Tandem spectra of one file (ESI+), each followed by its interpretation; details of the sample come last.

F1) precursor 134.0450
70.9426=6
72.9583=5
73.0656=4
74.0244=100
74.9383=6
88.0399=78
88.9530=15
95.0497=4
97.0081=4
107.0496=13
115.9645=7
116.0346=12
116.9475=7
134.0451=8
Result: Fragment formulas: 88.0399 C3H6NO2+, 74.0244 C2H4NO2+. Likely Aspartic acid, NC(CC(=O)O)C(=O)O (C4H7NO4, [M+H]+). Estimated probability 0.77. Observed at 0.0 min.
Structure candidates for C4H7NO4 [M+H]+, most likely first: Aspartic acid, NC(CC(=O)O)C(=O)O 0.77 | none of these 0.23

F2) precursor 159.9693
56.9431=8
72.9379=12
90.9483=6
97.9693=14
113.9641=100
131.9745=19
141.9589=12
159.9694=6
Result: Reads as inorganic or metal-containing ion. Estimated probability 0.80. Observed at 0.0 min.

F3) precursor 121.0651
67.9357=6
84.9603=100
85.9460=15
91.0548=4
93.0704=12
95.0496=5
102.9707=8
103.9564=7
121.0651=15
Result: Composition C8H9O+; not identified further. May be an in-source fragment. Much of the strong signal is not assigned to this ion. Observed at 0.0 min.

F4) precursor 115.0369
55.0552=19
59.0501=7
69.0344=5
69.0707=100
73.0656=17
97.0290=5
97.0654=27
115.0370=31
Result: Ion formula probably C3H8NaO3+. Another ion of the same compound would help confirm this. Much of the strong signal is not assigned to this ion. Observed at 0.1 min.

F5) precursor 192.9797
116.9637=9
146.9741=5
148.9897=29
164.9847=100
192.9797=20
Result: Reads as inorganic or metal-containing ion. Estimated probability 0.80. Observed at 0.1 min.

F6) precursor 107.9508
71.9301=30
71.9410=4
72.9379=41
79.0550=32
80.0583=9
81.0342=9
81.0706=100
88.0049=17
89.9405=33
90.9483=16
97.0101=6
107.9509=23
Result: Probably not a sample metabolite as such: iron adduct ion, FeH4O3+. Estimated probability 0.97. Observed at 0.1 min.

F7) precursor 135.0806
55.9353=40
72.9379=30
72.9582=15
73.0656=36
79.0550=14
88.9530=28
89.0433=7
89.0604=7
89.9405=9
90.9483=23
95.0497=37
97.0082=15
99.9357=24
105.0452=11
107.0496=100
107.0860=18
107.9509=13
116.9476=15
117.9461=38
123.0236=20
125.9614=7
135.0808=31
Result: Fragment formulas: 107.0860 C8H11+, 107.0496 C7H7O+, 95.0497 C6H7O+. Composition C9H11O+; not identified further. Observed at 0.1 min.

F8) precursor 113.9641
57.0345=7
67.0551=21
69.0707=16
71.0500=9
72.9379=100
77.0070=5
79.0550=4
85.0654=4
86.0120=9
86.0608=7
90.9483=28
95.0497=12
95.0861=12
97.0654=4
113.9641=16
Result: Probably not a sample metabolite as such: iron adduct ion, FeC2H4NO+. Estimated probability 0.97. Observed at 0.1 min.

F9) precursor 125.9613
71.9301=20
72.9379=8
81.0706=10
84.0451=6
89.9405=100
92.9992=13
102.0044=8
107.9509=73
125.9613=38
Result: Reads as inorganic or metal-containing ion. Estimated probability 0.80. Observed at 0.1 min.

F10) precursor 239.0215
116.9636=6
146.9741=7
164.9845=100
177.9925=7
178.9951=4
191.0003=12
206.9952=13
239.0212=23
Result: Probably not a sample metabolite as such: iron adduct ion, FeC6H15O6+. Estimated probability 0.93. Observed at 0.1 min.

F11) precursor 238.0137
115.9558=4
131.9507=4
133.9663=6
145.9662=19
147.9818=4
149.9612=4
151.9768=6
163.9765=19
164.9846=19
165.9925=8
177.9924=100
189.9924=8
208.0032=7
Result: Reads as inorganic or metal-containing ion. Estimated probability 0.80. Observed at 0.1 min.

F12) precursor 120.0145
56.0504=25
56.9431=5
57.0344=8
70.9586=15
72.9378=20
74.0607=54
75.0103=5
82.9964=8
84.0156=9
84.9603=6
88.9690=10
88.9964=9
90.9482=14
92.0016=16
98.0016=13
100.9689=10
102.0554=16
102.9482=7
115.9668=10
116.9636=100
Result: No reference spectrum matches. Formula: undetermined. Observed at 0.1 min.

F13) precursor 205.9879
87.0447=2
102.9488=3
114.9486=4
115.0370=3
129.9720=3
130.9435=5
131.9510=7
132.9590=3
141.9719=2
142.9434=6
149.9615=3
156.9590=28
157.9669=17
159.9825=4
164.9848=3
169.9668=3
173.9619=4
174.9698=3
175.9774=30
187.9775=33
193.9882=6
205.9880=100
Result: Reads as inorganic or metal-containing ion. Estimated probability 0.80. Observed at 0.1 min.

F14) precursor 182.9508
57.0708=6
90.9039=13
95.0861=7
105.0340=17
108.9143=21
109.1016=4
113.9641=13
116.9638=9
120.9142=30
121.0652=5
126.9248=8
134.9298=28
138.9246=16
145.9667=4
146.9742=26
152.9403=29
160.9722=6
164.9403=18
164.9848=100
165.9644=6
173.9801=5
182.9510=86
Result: Reads as inorganic or metal-containing ion. Estimated probability 0.80. Observed at 0.1 min.

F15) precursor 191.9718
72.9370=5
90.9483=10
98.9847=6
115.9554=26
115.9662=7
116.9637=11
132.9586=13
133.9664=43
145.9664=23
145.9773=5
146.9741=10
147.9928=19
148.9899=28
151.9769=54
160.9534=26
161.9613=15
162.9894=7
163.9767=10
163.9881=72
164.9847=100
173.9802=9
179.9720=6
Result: Reads as inorganic or metal-containing ion. Estimated probability 0.80. Observed at 0.1 min.

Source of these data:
Sample origin: Mus musculus
Instrument: Q-Exactive
Study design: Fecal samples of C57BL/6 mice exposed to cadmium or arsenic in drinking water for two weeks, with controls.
Sample metadata: strain: C57BL/6; medium: drinking water; time: 2 weeks exposure; material: feces; method: nanoLC Q-Exactive positive DDA
Study: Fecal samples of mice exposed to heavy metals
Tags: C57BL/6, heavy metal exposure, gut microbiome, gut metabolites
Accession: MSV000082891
